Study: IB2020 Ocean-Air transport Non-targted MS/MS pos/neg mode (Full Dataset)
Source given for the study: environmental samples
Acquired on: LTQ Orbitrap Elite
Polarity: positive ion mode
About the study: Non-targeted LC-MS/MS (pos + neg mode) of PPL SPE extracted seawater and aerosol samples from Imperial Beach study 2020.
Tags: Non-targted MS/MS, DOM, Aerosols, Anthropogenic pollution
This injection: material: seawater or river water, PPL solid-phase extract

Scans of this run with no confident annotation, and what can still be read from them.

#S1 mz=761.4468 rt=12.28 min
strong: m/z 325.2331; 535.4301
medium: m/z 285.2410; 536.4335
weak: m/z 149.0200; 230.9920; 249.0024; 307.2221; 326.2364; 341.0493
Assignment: A weak lead: SQDG 28:0, C37H70O12S, [M+Na]+. Estimated probability 0.69.

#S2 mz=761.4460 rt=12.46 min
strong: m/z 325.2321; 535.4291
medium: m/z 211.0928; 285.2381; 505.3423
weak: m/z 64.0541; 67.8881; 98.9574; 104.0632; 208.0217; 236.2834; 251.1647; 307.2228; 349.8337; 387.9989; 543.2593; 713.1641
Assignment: A weak lead: SQDG 28:0, C37H70O12S, [M+Na]+. Estimated probability 0.58.

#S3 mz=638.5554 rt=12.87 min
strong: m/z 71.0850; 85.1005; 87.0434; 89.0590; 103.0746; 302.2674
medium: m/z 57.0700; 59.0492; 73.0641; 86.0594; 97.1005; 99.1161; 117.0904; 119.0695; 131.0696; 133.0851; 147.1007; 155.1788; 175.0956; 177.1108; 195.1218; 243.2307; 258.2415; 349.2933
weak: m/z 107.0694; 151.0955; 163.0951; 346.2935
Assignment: Small ions: 89.0590 C4H9O2+, 87.0434 C4H7O2+, 85.1005 C6H13+. Often a marker: 89.0590 (polyethylene glycol unit); isomers are possible.

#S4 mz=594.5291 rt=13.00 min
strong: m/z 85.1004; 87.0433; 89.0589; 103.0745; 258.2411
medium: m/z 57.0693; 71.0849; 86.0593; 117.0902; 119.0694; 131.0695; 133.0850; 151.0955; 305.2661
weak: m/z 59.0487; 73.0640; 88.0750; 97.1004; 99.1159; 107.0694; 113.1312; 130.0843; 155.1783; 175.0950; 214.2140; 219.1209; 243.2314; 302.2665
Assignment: Small ions: 103.0745 C5H11O2+, 89.0589 C4H9O2+, 87.0433 C4H7O2+. Often a marker: 89.0589 (polyethylene glycol unit); isomers are possible.

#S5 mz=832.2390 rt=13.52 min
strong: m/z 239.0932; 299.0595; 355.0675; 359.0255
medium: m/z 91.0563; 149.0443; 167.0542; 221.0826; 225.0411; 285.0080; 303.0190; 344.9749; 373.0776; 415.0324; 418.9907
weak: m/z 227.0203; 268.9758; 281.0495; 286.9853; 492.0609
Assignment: Reads as siloxane background ion. Estimated probability 0.95.

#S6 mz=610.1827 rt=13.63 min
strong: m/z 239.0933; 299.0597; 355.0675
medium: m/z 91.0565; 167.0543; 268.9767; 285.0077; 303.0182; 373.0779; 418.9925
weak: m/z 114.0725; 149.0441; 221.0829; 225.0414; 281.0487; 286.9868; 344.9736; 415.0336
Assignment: Reads as siloxane background ion. Estimated probability 0.95.

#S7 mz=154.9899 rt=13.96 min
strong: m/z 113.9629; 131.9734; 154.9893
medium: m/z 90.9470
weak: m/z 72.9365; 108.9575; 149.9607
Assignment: Reads as inorganic or metal-containing ion. Estimated probability 0.80.

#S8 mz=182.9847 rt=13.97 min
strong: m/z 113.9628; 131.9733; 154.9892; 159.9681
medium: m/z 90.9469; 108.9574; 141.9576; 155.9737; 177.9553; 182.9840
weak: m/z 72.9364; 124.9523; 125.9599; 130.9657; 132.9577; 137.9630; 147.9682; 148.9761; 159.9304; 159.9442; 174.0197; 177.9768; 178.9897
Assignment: Reads as inorganic or metal-containing ion. Estimated probability 0.80.
